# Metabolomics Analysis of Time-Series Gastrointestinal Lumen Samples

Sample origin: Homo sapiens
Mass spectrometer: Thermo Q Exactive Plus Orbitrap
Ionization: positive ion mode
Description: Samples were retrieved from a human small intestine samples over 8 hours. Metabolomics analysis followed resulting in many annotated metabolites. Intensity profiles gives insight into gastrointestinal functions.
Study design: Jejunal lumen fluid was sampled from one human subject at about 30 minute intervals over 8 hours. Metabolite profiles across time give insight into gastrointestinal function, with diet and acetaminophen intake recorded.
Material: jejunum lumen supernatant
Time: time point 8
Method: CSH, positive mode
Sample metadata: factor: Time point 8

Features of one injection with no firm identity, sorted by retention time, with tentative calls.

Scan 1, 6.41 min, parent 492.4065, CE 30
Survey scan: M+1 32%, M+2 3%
vs (60-100%):
102.1281
m (5-25%):
85.1016 [C6H13+]
Assignment: Best ion formula, uncertain: C30H54NO4+.

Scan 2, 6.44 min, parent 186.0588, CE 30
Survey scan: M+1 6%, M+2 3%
vs (60-100%):
186.0588 [C8H12NO2S+ (precursor)]
m (5-25%):
106.0655 [C7H8N+ (CH4O2S lost)]
w (0-5%):
168.0483 [C8H10NOS+ (H2O lost)], 93.0575 [C6H7N+•]
Assignment: Best ion formula, uncertain: C8H12NO2S+. The call may need more than this one scan.

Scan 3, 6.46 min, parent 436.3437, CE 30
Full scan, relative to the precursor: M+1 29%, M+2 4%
vs (60-100%):
149.0239 [C8H5O3+]
m (5-25%):
196.9100, 167.0343 [C8H7O4+], 71.0858 [C5H11+]
Assignment: Likely formula C26H42O4 ([M+NH4]+, ion C26H46NO4+). Likely class: Benzene and substituted derivatives.
Chance of each structure for C26H42O4 [M+NH4]+: 0.11 Dinonyl phthalate, CCCCCCCCCOC(=O)c1ccccc1C(=O)OCCCCCCCCC; 0.05 Octyl decyl phthalate, CCCCCCCCCCOC(=O)c1ccccc1C(=O)OCCCCCCCC; 0.04 1-O-heptyl 2-O-undecyl benzene-1,2-dicarboxylate, CCCCCCCCCCCOC(=O)c1ccccc1C(=O)OCCCCCCC; 0.03 bis(2-ethylheptyl) benzene-1,2-dicarboxylate, CCCCCC(CC)COC(=O)c1ccccc1C(=O)OCC(CC)CCCCC; 0.77 not listed

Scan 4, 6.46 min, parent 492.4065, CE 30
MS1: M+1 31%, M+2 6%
vs (60-100%):
102.1281
m (5-25%):
85.1014 [C6H13+]
Assignment: Best ion formula, uncertain: C30H54NO4+.

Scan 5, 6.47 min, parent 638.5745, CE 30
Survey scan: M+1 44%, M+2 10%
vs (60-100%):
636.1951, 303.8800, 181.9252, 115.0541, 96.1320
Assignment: The ion is C39H76NO5+. This scan alone may not settle the call. Some main peaks are unassigned, so the spectrum may be mixed.

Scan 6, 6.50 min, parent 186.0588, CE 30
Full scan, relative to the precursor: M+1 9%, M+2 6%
vs (60-100%):
186.0587 [C8H12NO2S+ (precursor)]
m (5-25%):
106.0654 [C7H8N+ (CH4O2S lost)]
w (0-5%):
168.0482 [C8H10NOS+ (H2O lost)], 93.0576 [C6H7N+•]
Assignment: Best ion formula, uncertain: C8H12NO2S+. The call may need more than this one scan.

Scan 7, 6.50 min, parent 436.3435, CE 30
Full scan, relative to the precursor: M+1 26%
vs (60-100%):
149.0238 [C8H5O3+]
m (5-25%):
167.0346 [C8H7O4+], 71.0858 [C5H11+]
Assignment: Likely formula C26H42O4 ([M+NH4]+, ion C26H46NO4+). Likely class: Benzene and substituted derivatives.
Chance of each structure for C26H42O4 [M+NH4]+: 0.11 Dinonyl phthalate, CCCCCCCCCOC(=O)c1ccccc1C(=O)OCCCCCCCCC; 0.05 Octyl decyl phthalate, CCCCCCCCCCOC(=O)c1ccccc1C(=O)OCCCCCCCC; 0.04 1-O-heptyl 2-O-undecyl benzene-1,2-dicarboxylate, CCCCCCCCCCCOC(=O)c1ccccc1C(=O)OCCCCCCC; 0.03 bis(2-ethylheptyl) benzene-1,2-dicarboxylate, CCCCCC(CC)COC(=O)c1ccccc1C(=O)OCC(CC)CCCCC; 0.77 not listed

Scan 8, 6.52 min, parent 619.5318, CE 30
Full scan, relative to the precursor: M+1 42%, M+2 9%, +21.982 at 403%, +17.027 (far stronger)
vs (60-100%):
619.5314 [C39H71O5+ (precursor)], 601.5211 [C39H69O4+ (H2O lost)]
s (25-60%):
527.4838 [C36H63O2+ (C3H8O3 lost)], 109.1015 [C8H13+], 95.0858 [C7H11+], 83.0857 [C6H11+], 81.0701 [C6H9+]
m (5-25%):
339.2906 [C21H39O3+], 121.1016 [C9H13+], 97.1015 [C7H13+]
Assignment: Likely formula C39H70O5 ([M+H]+, ion C39H71O5+).

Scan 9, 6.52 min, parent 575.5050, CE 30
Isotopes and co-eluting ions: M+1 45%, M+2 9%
vs (60-100%):
575.5050 [C37H67O4+ (precursor)]
s (25-60%):
95.0858 [C7H11+]
m (5-25%):
263.2373 [C18H31O+], 123.1172 [C9H15+], 109.1015 [C8H13+], 97.1015 [C7H13+], 85.1014 [C6H13+], 83.0858 [C6H11+], 81.0701 [C6H9+], 71.0858 [C5H11+]
Assignment: Likely formula C37H68O5 ([M+H-H2O]+, ion C37H67O4+). Likely class: Glycerolipids.

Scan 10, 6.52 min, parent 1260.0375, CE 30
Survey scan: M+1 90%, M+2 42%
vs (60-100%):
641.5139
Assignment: The ion is C78H140NaO10+. This ion alone may not settle the call. Some main peaks are unassigned, so the spectrum may be mixed.

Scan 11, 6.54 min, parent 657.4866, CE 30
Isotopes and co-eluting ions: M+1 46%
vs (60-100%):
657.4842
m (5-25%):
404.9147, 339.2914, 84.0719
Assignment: The ion is C39H70KO5+. This ion alone may not settle the call.

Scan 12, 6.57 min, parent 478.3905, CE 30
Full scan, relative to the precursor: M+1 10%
vs (60-100%):
88.1124 [C5H14N+]
Assignment: The ion is C29H52NO4+. Likely class: Steroids and steroid derivatives. This scan alone may not settle the call.

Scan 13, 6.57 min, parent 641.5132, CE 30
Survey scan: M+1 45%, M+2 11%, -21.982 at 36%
vs (60-100%):
641.5142 [C39H70NaO5+ (precursor)]
w (0-5%):
359.2576 [C21H36NaO3+], 339.2910 [C21H39O3+], 304.1779
Assignment: Best ion formula, uncertain: C39H70NaO5+.

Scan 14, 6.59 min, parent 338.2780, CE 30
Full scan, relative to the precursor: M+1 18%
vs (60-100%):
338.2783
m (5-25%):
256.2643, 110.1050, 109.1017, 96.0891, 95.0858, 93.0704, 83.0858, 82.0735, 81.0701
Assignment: A weak lead: MG 18:2, C21H38O4, [M+H-H2O]+. What was isolated is the M+1 isotope of that ion.

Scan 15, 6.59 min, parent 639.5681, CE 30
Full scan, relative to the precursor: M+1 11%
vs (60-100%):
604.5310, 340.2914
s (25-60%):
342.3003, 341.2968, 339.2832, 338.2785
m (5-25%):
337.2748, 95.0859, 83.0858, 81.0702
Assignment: Mass differences fit H2O + NH3 to 604.5310. Fragments with one fitting formula: 95.0859 C7H11+, 83.0858 C6H11+, 81.0702 C6H9+. Formula: undetermined. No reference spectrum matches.

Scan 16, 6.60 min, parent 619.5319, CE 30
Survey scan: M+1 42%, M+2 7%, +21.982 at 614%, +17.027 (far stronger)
vs (60-100%):
619.5319 [C39H71O5+ (precursor)], 601.5212 [C39H69O4+ (H2O lost)]
s (25-60%):
527.4849 [C36H63O2+ (C3H8O3 lost)], 109.1016 [C8H13+], 97.1015 [C7H13+], 95.0859 [C7H11+], 83.0858 [C6H11+], 81.0702 [C6H9+]
m (5-25%):
339.2909 [C21H39O3+], 337.2746 [C21H37O3+]
Assignment: Likely formula C39H70O5 ([M+H]+, ion C39H71O5+).

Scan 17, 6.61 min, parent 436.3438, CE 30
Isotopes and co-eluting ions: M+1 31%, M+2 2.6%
vs (60-100%):
149.0239 [C8H5O3+]
m (5-25%):
304.1740, 167.0345 [C8H7O4+], 71.0858 [C5H11+]
Assignment: Likely formula C26H42O4 ([M+NH4]+, ion C26H46NO4+). Likely class: Benzene and substituted derivatives.
Chance of each structure for C26H42O4 [M+NH4]+: 0.11 Dinonyl phthalate, CCCCCCCCCOC(=O)c1ccccc1C(=O)OCCCCCCCCC; 0.05 Octyl decyl phthalate, CCCCCCCCCCOC(=O)c1ccccc1C(=O)OCCCCCCCC; 0.04 1-O-heptyl 2-O-undecyl benzene-1,2-dicarboxylate, CCCCCCCCCCCOC(=O)c1ccccc1C(=O)OCCCCCCC; 0.03 bis(2-ethylheptyl) benzene-1,2-dicarboxylate, CCCCCC(CC)COC(=O)c1ccccc1C(=O)OCC(CC)CCCCC; 0.77 not listed

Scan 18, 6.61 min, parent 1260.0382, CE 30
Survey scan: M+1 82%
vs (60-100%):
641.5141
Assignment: The ion is C78H140NaO10+. This ion alone may not settle the call. Some main peaks are unassigned, so the spectrum may be mixed.

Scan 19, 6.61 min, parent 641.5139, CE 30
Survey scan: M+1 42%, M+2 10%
vs (60-100%):
641.5139 [C39H70NaO5+ (precursor)]
w (0-5%):
359.2590 [C23H35O3+], 339.2916 [C21H39O3+], 337.2752 [C21H37O3+]
Assignment: Likely formula C39H70O5 ([M+Na]+, ion C39H70NaO5+). Likely class: Glycerolipids.

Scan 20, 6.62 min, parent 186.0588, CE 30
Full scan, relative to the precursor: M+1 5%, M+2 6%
vs (60-100%):
186.0588 [C8H12NO2S+ (precursor)]
m (5-25%):
106.0655 [C7H8N+ (CH4O2S lost)]
w (0-5%):
168.0480 [C8H10NOS+ (H2O lost)], 93.0576 [C6H7N+•]
Assignment: Best ion formula, uncertain: C8H12NO2S+. The call may need more than this one scan.

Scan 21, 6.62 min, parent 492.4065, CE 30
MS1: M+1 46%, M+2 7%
vs (60-100%):
102.1281
m (5-25%):
85.1015 [C6H13+]
Assignment: Best ion formula, uncertain: C30H54NO4+.

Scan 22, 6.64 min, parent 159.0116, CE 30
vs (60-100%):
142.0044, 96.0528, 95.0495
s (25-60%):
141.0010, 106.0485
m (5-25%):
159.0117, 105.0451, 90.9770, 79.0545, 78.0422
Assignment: The ion is C6H7O3S+. Some main peaks are unassigned, so the spectrum may be mixed. The spectrum may be mixed.

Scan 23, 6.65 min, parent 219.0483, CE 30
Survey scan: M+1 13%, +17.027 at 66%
vs (60-100%):
219.0483 [C12H11O2S+ (precursor)], 141.0010 [C6H5O2S+ (C6H6 lost)], 95.0495 [C6H7O+]
s (25-60%):
82.9452
m (5-25%):
105.0452, 90.9769, 77.0390 [C6H5+ phenyl]
Assignment: [M+H]+ of C12H10O2S, probably Diphenylsulfone, O=S(=O)(c1ccccc1)c1ccccc1.
Chance of each structure for C12H10O2S [M+H]+: 0.87 Diphenylsulfone, O=S(=O)(c1ccccc1)c1ccccc1; 0.13 not listed

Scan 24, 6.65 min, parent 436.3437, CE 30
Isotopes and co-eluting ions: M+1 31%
vs (60-100%):
149.0239 [C8H5O3+]
m (5-25%):
196.9919, 167.0345 [C8H7O4+], 71.0858 [C5H11+]
Assignment: Likely formula C26H42O4 ([M+NH4]+, ion C26H46NO4+). Likely class: Benzene and substituted derivatives.
Chance of each structure for C26H42O4 [M+NH4]+: 0.11 Dinonyl phthalate, CCCCCCCCCOC(=O)c1ccccc1C(=O)OCCCCCCCCC; 0.05 Octyl decyl phthalate, CCCCCCCCCCOC(=O)c1ccccc1C(=O)OCCCCCCCC; 0.04 1-O-heptyl 2-O-undecyl benzene-1,2-dicarboxylate, CCCCCCCCCCCOC(=O)c1ccccc1C(=O)OCCCCCCC; 0.03 bis(2-ethylheptyl) benzene-1,2-dicarboxylate, CCCCCC(CC)COC(=O)c1ccccc1C(=O)OCC(CC)CCCCC; 0.77 not listed

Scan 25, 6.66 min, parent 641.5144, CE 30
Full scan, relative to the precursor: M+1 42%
vs (60-100%):
641.5139 [C39H70NaO5+ (precursor)]
w (0-5%):
359.2579 [C21H36NaO3+], 339.2909 [C21H39O3+], 337.2755 [C21H37O3+]
Assignment: Likely formula C39H70O5 ([M+Na]+, ion C39H70NaO5+).

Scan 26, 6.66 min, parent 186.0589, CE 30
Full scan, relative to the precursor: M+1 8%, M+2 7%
vs (60-100%):
186.0589 [C8H12NO2S+ (precursor)]
m (5-25%):
106.0655 [C7H8N+ (CH4O2S lost)]
w (0-5%):
168.0484 [C8H10NOS+ (H2O lost)], 93.0575 [C6H7N+•]
Assignment: Best ion formula, uncertain: C8H12NO2S+. The call may need more than this one scan.

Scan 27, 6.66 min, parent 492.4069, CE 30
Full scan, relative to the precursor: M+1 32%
vs (60-100%):
102.1281
m (5-25%):
85.1016 [C6H13+]
Assignment: Best ion formula, uncertain: C30H54NO4+.

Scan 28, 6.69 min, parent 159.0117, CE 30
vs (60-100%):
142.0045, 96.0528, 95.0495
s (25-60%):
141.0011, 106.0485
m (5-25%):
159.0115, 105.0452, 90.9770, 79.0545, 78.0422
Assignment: The ion is C6H7O3S+. Some main peaks are unassigned, so the spectrum may be mixed. The spectrum may be mixed.

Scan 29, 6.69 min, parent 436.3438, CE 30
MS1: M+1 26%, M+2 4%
vs (60-100%):
149.0240 [C8H5O3+]
m (5-25%):
167.0346 [C8H7O4+], 71.0858 [C5H11+]
Assignment: Likely formula C26H42O4 ([M+NH4]+, ion C26H46NO4+). Likely class: Benzene and substituted derivatives.
Chance of each structure for C26H42O4 [M+NH4]+: 0.11 Dinonyl phthalate, CCCCCCCCCOC(=O)c1ccccc1C(=O)OCCCCCCCCC; 0.05 Octyl decyl phthalate, CCCCCCCCCCOC(=O)c1ccccc1C(=O)OCCCCCCCC; 0.04 1-O-heptyl 2-O-undecyl benzene-1,2-dicarboxylate, CCCCCCCCCCCOC(=O)c1ccccc1C(=O)OCCCCCCC; 0.03 bis(2-ethylheptyl) benzene-1,2-dicarboxylate, CCCCCC(CC)COC(=O)c1ccccc1C(=O)OCC(CC)CCCCC; 0.77 not listed

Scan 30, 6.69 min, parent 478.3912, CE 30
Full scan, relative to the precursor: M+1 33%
vs (60-100%):
88.1124 [C5H14N+]
Assignment: Best ion formula, uncertain: C29H52NO4+.

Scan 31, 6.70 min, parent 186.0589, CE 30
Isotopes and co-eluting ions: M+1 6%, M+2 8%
vs (60-100%):
186.0588 [C8H12NO2S+ (precursor)]
m (5-25%):
106.0655 [C7H8N+ (CH4O2S lost)]
w (0-5%):
168.0482 [C8H10NOS+ (H2O lost)], 93.0575 [C6H7N+•]
Assignment: Best ion formula, uncertain: C8H12NO2S+. The call may need more than this one scan.

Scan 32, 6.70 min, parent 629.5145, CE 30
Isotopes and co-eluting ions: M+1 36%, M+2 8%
vs (60-100%):
629.5140 [C38H70NaO5+ (precursor)]
w (0-5%):
339.2908 [C21H39O3+], 325.2746 [C20H37O3+], 249.8111
Assignment: Best ion formula, uncertain: C38H70NaO5+.

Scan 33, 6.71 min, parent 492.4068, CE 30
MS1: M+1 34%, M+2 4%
vs (60-100%):
102.1281
m (5-25%):
85.1015 [C6H13+]
Assignment: Best ion formula, uncertain: C30H54NO4+.

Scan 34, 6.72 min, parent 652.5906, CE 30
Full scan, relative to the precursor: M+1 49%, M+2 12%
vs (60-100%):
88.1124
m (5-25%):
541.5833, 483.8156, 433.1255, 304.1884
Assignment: Fragments with one fitting formula: 88.1124 C5H14N+. Tentative formulas, best first: C40H78NO5+ (score 0.15, explains 37%). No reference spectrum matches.
